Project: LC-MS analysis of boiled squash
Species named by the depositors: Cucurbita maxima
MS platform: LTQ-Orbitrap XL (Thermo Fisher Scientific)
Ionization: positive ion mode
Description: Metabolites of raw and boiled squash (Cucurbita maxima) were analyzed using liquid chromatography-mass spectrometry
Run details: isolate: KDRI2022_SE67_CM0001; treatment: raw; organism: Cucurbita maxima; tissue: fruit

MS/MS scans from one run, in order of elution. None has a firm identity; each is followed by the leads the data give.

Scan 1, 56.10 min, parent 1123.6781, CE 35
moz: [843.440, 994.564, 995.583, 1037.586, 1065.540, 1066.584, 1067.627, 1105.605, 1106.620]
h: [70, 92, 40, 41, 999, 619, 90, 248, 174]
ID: Ion formula probably C60H92N8NaO11+. A better scan would help confirm this. Some main peaks are unassigned, so the spectrum may be mixed.

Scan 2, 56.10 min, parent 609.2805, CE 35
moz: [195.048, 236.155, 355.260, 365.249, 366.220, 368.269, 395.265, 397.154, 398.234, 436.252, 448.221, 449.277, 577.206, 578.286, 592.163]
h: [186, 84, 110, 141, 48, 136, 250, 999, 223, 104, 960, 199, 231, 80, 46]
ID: [M+H]+ of C33H40N2O9; best candidate, uncertain: Reserpine, COC(=O)C1C2CC3c4[nH]c5cc(OC)ccc5c4CCN3CC2CC(OC(=O)c2cc(OC)c(OC)c(OC)c2)C1OC. A better scan would help confirm this. Estimated probability 0.58.
Structure candidates for C33H40N2O9 [M+H]+, most likely first: Reserpine, COC(=O)C1C2CC3c4[nH]c5cc(OC)ccc5c4CCN3CC2CC(OC(=O)c2cc(OC)c(OC)c(OC)c2)C1OC, p=0.58 | Methoserpidine, COC(=O)C1C2CC3c4[nH]c5ccc(OC)cc5c4CCN3CC2CC(OC(=O)c2cc(OC)c(OC)c(OC)c2)C1OC, p=0.05 | something else, p=0.37
Peak formulas, by exact mass: 365.249 C25H33O2+ | 366.220 C27H28N+ | 398.234 C24H32NO4+

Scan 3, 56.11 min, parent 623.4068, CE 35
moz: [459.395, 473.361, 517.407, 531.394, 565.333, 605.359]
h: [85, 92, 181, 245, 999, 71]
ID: C40H56NaO4+; most likely C40H56O4 as [M+Na]+. No structure assigned. Likely class: Prenol lipids. A better scan would help confirm this. Estimated probability 0.84.
Structure candidates for C40H56O4 [M+Na]+, most likely first: 9'-cis-neoxanthin, CC(C=C=C1C(C)(C)CC(O)CC1(C)O)=CC=CC(C)=CC=CC=C(C)C=CC=C(C)C=CC12OC1(C)CC(O)CC2(C)C, p=0.10 | CC(=O)CC(O)CC(C)=C(C)CC(=O)C(C)=CC=CC(C)=CC=CC=C(C)C=CC=C(C)C=CC1=C(C)CC(O)CC1(C)C (in silico), p=0.04 | capsorubin, CC(C=CC=C(C)C=CC(=O)C1(C)CC(O)CC1(C)C)=CC=CC=C(C)C=CC=C(C)C=CC(=O)C1(C)CC(O)CC1(C)C, p=0.03 | something else, p=0.83
Peak formulas, by exact mass: 565.333 C36H46NaO4+
